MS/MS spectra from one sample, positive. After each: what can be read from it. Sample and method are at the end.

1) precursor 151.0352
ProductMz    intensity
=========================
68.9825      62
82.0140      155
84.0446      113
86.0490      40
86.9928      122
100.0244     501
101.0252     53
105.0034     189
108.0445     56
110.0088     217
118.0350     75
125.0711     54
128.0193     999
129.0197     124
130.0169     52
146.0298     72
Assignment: Reads as magnesium adduct ion (MgC5H7N2O2+). Retention time: 14 s.

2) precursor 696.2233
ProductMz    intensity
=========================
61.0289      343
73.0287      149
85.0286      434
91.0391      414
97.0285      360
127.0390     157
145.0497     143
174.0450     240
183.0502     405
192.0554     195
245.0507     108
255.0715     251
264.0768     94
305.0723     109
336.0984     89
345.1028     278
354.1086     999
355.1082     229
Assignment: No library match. No formula scored well. Small ions: 145.0497 C6H9O4+, 127.0390 C6H7O3+, 97.0285 C5H5O2+, 91.0391 C3H7O3+, 85.0286 C4H5O2+, 73.0287 C3H5O2+, 61.0289 C2H5O2+. Retention time: 18 s.

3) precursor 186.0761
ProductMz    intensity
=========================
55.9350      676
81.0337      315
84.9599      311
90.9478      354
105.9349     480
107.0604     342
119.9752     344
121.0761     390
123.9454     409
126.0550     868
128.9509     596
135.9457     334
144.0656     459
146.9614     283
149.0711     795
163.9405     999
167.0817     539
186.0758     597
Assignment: The ion is C8H12NO4+. This scan alone may not settle the call. Some main peaks are unassigned, so the spectrum may be mixed. Retention time: 11 s.

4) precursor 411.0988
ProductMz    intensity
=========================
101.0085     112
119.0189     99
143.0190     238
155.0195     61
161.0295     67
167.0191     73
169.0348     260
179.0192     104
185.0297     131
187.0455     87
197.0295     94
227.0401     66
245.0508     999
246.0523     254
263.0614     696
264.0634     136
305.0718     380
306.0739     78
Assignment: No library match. Tentative formulas, best first: C19H20N2NaO5S+ 0.14. Retention time: 23 s.

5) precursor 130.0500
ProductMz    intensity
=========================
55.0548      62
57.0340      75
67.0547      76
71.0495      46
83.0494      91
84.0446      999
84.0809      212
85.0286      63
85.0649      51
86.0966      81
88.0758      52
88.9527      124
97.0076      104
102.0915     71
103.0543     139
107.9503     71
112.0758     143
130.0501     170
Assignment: Tentatively Pyroglutamic acid, O=C1CCC(C(=O)O)N1 (C5H7NO3, [M+H]+). Likely class: Carboxylic acids and derivatives. Retention time: 29 s.
Peaks:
  130.0501 C5H8NO3+ precursor
  85.0286 C4H5O2+ (loss of CH3NO)
  84.0446 C4H6NO+ (loss of CH2O2)
  71.0495 C4H7O+ (loss of CHNO2)
  57.0340 C3H5O+ (loss of C2H3NO2)
  55.0548 C4H7+ (loss of CHNO3)
Ranked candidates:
  Pyroglutamic acid, O=C1CCC(C(=O)O)N1 as [M+H]+ 0.64
  glutamic acid, NC(CCC(=O)O)C(=O)O as [M+H-H2O]+ 0.09
  something else 0.27

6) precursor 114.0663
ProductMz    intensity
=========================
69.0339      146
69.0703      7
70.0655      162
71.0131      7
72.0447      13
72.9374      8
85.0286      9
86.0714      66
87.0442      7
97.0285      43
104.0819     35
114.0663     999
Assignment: The ion is C4H8N3O+. Retention time: 17 s.

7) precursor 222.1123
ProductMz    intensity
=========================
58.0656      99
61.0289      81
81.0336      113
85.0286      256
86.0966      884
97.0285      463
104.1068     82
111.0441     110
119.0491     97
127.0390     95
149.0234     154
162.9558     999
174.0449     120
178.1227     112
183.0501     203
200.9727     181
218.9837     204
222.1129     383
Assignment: Best ion formula, uncertain: C12H16NO3+. Retention time: 13 s.
Peaks:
  222.1129 C12H16NO3+ precursor
  178.1227 C11H16NO+ (loss of CO2)
  149.0234 C8H5O3+ (loss of C4H11N)
  127.0390 C6H7O3+ (loss of C6H9N)
  119.0491 C8H7O+ (loss of C4H9NO2)
  111.0441 C6H7O2+ (loss of C6H9NO)
  97.0285 C5H5O2+ (loss of C7H11NO)
  86.0966 C5H12N+ (loss of C7H4O3)
  85.0286 C4H5O2+ (loss of C8H11NO)
  81.0336 C5H5O+ (loss of C7H11NO2)
  61.0289 C2H5O2+ (loss of C10H11NO)
  58.0656 C3H8N+ (loss of C9H8O3)

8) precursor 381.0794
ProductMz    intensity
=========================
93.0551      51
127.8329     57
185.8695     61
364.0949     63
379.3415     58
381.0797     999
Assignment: Best ion formula, uncertain: C15H18NaO10+. This scan alone may not settle the call. Retention time: 36 s.

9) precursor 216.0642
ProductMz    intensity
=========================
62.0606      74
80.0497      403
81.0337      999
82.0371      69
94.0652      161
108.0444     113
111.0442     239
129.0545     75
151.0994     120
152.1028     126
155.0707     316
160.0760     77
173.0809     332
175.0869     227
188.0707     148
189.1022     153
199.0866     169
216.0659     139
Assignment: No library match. No formula scored well. Small ions: 155.0707 C8H11O3+, 111.0442 C6H7O2+, 108.0444 C6H6NO+, 94.0652 C6H8N+, 81.0337 C5H5O+, 80.0497 C5H6N+. Retention time: 28 s.

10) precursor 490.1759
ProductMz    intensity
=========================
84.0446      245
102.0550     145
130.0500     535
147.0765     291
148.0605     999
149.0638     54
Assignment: Reads as magnesium adduct ion (MgC17H30N4O11+). Retention time: 15 s.

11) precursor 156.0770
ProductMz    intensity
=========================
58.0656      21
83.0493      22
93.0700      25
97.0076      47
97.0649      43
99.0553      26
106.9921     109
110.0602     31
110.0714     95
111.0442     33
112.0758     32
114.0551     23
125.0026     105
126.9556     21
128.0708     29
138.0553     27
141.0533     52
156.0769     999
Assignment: Ion C6H10N3O2+, likely [M+H]+ of C6H9N3O2; structure open. Retention time: 32 s.

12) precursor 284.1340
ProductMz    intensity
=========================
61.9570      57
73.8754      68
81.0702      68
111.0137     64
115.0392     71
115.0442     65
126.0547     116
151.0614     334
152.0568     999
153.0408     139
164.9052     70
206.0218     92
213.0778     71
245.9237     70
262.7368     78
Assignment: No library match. No formula scored well. Small ions: 151.0614 C6H7N4O+, 81.0702 C6H9+. Retention time: 21 s.

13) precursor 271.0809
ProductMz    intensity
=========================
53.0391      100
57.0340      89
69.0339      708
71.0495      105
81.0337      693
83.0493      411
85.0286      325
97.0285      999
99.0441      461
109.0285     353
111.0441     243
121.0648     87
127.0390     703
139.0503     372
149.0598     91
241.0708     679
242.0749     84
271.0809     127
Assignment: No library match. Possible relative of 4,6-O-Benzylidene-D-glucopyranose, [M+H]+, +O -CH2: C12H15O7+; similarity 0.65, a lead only. Tentative formulas, best first: C12H15O7+ 0.72. Top candidate: [M+H]+ of C12H14O7. If C12H15O7+: peaks explained: 241.0708 C11H13O6+, 149.0598 C9H9O2+, 127.0390 C6H7O3+, 121.0648 C8H9O+, 111.0441 C6H7O2+, 109.0285 C6H5O2+, 99.0441 C5H7O2+, 97.0285 C5H5O2+, 85.0286 C4H5O2+, 83.0493 C5H7O+, 81.0337 C5H5O+, 71.0495 C4H7O+, 69.0339 C4H5O+, 57.0340 C3H5O+, 53.0391 C4H5+. Neutral losses: CH2O to 241.0708, C6H10O5 to 109.0285. Retention time: 18 s.

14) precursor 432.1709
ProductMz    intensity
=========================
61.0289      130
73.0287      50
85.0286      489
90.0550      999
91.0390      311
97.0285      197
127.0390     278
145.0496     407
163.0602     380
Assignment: Best ion formula, uncertain: C15H30NO13+. Retention time: 17 s.
Peaks:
  163.0602 C6H11O5+
  145.0496 C6H9O4+
  127.0390 C6H7O3+
  97.0285 C5H5O2+
  91.0390 C3H7O3+
  85.0286 C4H5O2+
  73.0287 C3H5O2+
  61.0289 C2H5O2+

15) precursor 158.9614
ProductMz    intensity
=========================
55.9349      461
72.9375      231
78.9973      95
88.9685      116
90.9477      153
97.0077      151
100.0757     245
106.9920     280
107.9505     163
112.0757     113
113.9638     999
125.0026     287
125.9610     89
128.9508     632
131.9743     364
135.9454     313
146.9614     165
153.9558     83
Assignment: Likely inorganic or metal-containing ion. Retention time: 32 s.

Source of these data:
Organism or sample type: Homo sapiens
MS platform: Q Exactive
Study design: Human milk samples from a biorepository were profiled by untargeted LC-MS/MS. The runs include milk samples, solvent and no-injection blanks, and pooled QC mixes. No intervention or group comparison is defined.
Material: human milk
